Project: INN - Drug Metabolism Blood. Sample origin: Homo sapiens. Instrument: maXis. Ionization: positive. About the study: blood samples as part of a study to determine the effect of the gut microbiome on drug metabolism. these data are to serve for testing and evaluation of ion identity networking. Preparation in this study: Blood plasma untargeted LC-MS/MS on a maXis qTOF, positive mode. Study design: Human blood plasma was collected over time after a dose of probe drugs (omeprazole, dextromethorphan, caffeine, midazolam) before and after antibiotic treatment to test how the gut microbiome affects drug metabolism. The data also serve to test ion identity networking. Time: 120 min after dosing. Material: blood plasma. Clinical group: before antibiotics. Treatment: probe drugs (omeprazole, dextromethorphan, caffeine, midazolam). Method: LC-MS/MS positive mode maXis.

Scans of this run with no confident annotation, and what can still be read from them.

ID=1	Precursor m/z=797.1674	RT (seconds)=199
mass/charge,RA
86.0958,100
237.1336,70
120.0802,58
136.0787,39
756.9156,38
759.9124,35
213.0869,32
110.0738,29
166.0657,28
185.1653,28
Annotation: Fragments with one fitting formula: 86.0958 C5H12N+. Possible markers: 86.0958 (leucine or isoleucine immonium).

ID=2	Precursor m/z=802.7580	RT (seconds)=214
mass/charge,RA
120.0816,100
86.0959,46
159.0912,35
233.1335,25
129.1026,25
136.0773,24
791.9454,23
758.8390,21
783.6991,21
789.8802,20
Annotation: Fragments with one fitting formula: 86.0959 C5H12N+. Possible markers: 86.0959 (leucine or isoleucine immonium).

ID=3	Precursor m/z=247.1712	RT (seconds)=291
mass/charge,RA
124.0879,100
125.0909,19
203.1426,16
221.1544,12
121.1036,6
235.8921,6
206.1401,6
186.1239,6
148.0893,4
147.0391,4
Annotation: Best ion formula, uncertain: C16H23O2+. This scan alone may not settle the call. Confidence 0.61.
Annotated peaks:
- 121.1036 C9H13+
- 203.1426 C14H19O+ (C2H4O lost)
- 221.1544 C14H21O2+ (C2H2 lost)

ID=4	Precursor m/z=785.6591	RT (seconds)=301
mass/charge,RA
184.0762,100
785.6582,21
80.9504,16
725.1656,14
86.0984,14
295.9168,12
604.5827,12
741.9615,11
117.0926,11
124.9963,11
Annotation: Likely formula C45H89N2O6P ([M+H]+, ion C45H90N2O6P+). Confidence 0.76.
Annotated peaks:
- 86.0984 C5H12N+
- 117.0926 C6H13O2+
- 785.6582 C45H90N2O6P+ (precursor)

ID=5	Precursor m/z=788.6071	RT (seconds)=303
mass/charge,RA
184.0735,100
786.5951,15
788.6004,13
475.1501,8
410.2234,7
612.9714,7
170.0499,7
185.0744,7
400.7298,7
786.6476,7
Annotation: Likely formula C44H86NO8P ([M+H]+, ion C44H87NO8P+). This scan alone may not settle the call. Confidence 0.79.
Annotated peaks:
- 184.0735 C5H15NO4P+

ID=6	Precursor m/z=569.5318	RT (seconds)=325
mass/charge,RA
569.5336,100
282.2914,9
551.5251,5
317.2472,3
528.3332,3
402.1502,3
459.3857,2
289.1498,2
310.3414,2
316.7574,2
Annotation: Precursor loses H2O to 551.5251.

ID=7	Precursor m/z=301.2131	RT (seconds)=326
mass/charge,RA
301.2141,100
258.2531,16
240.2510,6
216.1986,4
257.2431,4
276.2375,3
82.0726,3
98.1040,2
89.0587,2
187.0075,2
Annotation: Fragments with one fitting formula: 89.0587 C4H9O2+.

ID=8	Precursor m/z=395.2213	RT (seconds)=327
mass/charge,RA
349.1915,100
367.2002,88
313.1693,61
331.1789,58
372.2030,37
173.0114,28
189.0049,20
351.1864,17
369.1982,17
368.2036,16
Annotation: Likely iron adduct ion: FeC17H38N3O2Na+. Confidence 0.70.

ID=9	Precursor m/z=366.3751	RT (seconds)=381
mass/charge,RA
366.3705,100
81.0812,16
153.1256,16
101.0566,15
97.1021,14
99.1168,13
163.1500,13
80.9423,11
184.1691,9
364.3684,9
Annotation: Best ion formula, uncertain: C24H48NO+. This scan alone may not settle the call.

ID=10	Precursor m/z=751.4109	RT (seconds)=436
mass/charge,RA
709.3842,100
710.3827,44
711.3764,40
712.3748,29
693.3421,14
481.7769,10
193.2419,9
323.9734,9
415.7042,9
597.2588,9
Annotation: Unassigned.

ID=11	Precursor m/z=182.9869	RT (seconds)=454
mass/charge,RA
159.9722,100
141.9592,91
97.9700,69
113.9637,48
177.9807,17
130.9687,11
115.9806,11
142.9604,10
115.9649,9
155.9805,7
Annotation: Reads as inorganic or metal-containing ion. Confidence 0.80.
